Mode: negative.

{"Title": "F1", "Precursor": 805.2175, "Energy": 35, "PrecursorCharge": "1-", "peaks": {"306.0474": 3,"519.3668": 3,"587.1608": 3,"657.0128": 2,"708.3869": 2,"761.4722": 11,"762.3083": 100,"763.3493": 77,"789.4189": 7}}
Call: Tentative composition C37H41O20-. This scan alone may not settle the call. Much of the strong signal is not assigned to this ion. Observed at 3233 s.

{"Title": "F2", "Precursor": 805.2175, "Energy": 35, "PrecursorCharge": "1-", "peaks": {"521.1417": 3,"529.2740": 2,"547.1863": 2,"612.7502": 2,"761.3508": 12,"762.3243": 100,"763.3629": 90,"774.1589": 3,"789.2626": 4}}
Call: Tentative composition C37H41O20-. This scan alone may not settle the call. Much of the strong signal is not assigned to this ion. Observed at 3235 s.

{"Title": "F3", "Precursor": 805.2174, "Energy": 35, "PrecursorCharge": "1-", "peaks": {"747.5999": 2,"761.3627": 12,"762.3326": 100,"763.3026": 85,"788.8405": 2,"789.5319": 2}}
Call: Tentative composition C37H41O20-. This scan alone may not settle the call. Much of the strong signal is not assigned to this ion. Observed at 3237 s.

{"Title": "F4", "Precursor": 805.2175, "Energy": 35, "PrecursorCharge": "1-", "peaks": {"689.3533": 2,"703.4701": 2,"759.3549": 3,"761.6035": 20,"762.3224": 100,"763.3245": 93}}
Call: Tentative composition C37H41O20-. This scan alone may not settle the call. Much of the strong signal is not assigned to this ion. Observed at 3238 s.

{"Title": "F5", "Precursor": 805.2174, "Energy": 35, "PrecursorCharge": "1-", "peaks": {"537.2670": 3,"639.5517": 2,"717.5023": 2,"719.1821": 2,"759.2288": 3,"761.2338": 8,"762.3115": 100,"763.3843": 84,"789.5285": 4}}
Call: Tentative composition C37H41O20-. This scan alone may not settle the call. Much of the strong signal is not assigned to this ion. Observed at 3240 s.

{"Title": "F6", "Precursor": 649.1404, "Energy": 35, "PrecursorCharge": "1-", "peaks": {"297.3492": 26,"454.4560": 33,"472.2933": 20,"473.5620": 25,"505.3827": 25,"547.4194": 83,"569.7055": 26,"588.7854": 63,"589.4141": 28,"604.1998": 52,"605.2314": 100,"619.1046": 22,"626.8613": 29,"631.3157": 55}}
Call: Tentative composition C29H29O17-. Much of the strong signal is not assigned to this ion. Observed at 3243 s.

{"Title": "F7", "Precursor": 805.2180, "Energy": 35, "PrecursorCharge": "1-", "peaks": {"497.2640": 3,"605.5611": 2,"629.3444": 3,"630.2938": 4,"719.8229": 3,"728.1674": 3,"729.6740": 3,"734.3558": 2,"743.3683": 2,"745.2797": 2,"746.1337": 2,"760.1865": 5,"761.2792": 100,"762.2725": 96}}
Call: Tentative composition C37H41O20-. This scan alone may not settle the call. Much of the strong signal is not assigned to this ion. Observed at 3249 s.

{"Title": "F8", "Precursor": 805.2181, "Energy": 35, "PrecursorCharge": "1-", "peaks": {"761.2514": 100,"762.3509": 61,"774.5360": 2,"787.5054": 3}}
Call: Tentative composition C37H41O20-. This scan alone may not settle the call. Much of the strong signal is not assigned to this ion. Observed at 3252 s.

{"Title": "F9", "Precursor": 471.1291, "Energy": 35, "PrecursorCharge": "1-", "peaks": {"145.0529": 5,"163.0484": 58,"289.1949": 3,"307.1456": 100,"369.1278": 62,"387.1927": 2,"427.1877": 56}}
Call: Composition C24H23O10-; not identified further. This scan alone may not settle the call. Much of the strong signal is not assigned to this ion. Observed at 3252 s.

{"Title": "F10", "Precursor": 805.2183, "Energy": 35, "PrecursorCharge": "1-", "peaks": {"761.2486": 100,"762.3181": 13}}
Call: Tentative composition C37H41O20-. This scan alone may not settle the call. Much of the strong signal is not assigned to this ion. Observed at 3254 s.

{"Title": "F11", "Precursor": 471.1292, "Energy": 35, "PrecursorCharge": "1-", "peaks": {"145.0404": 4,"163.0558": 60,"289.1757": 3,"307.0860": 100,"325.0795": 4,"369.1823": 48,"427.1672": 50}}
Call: Composition C24H23O10-; not identified further. This scan alone may not settle the call. Much of the strong signal is not assigned to this ion. Observed at 3254 s.

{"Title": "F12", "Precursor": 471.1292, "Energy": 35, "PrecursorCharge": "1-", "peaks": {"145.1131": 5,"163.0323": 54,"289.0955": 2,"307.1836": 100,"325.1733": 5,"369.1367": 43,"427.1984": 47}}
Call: Composition C24H23O10-; not identified further. This scan alone may not settle the call. Much of the strong signal is not assigned to this ion. Observed at 3256 s.

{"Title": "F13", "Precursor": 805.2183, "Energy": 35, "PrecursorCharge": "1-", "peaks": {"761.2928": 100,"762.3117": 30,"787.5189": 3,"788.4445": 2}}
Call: Tentative composition C37H41O20-. This scan alone may not settle the call. Much of the strong signal is not assigned to this ion. Observed at 3257 s.

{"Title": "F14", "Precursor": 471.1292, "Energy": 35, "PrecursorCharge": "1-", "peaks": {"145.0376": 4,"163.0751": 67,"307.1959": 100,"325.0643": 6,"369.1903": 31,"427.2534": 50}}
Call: Composition C24H23O10-; not identified further. This scan alone may not settle the call. Much of the strong signal is not assigned to this ion. Observed at 3258 s.

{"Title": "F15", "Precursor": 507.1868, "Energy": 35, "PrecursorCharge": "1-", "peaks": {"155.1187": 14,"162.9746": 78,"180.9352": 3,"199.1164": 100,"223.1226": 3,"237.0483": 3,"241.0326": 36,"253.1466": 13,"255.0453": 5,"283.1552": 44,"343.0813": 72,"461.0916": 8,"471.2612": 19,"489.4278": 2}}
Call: Composition C25H31O11-; not identified further. This scan alone may not settle the call. Much of the strong signal is not assigned to this ion. Observed at 3258 s.

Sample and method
Listed for the study as a whole: Petroselinum crispum, blank sample
Acquired on: LTQ-FT (Thermo Fisher Scientific)
Sample metadata: treatment: cultivation shelf grown; cultivar: Paramount; organism: Petroselinum crispum; tissue: shoot
Title: LC-MS analysis of parsley
